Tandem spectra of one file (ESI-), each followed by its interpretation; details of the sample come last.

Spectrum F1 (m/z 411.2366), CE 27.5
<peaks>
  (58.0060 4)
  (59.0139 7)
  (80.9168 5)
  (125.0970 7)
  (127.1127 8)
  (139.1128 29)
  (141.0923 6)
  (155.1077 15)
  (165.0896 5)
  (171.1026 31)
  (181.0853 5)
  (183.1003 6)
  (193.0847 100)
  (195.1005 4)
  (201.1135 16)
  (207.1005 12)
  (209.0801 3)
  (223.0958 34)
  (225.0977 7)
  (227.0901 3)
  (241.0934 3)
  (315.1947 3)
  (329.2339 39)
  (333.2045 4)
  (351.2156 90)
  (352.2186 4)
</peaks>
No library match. No confident formula. Neutral losses: C2H4O2 to 351.2156. Small ions: 171.1026 C9H15O3-, 155.1077 C9H15O2-, 141.0923 C8H13O2-, 139.1128 C9H15O-, 127.1127 C8H15O-, 125.0970 C8H13O-, 59.0139 C2H3O2-.

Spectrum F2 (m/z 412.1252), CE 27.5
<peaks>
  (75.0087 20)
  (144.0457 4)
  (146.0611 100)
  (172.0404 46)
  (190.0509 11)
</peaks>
Ion formula probably C18H22NO10-. Confidence 0.60.
Peak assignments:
- 190.0509 = C10H8NO3-
- 172.0404 = C10H6NO2-
- 146.0611 = C9H8NO-
- 75.0087 = C2H3O3-

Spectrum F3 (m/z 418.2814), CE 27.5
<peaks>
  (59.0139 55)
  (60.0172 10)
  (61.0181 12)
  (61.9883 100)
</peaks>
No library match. Ranked ion formulas (unconfirmed): C21H40NO7- (score 0.61, explains 69%). Small ions: 59.0139 C2H3O2-.

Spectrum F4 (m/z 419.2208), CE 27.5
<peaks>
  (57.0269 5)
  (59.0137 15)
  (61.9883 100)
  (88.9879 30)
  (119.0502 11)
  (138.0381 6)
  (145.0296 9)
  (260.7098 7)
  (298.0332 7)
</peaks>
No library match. Ranked ion formulas (unconfirmed): C19H35N2O6S- (score 0.09, explains 79%). Small ions: 59.0137 C2H3O2-.

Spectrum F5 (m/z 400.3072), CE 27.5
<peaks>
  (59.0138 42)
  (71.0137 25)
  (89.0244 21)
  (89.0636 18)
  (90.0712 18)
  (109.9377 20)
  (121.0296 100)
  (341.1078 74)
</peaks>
Ion formula probably C22H42NO5-. Confidence 0.68.
Peak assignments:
- 121.0296 = C7H5O2-
- 89.0244 = C3H5O3-
- 71.0137 = C3H3O2-
- 59.0138 = C2H3O2-

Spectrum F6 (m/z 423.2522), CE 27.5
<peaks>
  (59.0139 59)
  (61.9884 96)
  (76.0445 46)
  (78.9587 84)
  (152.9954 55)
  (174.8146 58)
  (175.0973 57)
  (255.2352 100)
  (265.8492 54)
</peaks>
Ion formula probably C20H40O7P-.

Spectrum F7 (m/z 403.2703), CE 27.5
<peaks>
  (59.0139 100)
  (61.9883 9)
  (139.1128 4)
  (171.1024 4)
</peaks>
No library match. Ranked ion formulas (unconfirmed): C21H39O7- (score 0.87, explains 84%); C22H35N4O3- (score 0.09, explains 100%). Under C21H39O7-: main product ions: 171.1024 C9H15O3-, 59.0139 C2H3O2-.

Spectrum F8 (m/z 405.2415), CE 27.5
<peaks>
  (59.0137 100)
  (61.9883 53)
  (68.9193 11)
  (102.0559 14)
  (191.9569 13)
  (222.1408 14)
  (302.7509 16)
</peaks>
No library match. No confident formula. Small ions: 102.0559 C4H8NO2-, 59.0137 C2H3O2-.

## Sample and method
Study organism: Zea mays
MS platform: Q Exactive
Data set: Reference metabolome of Zea mays, several tissues, redundant spectra removed
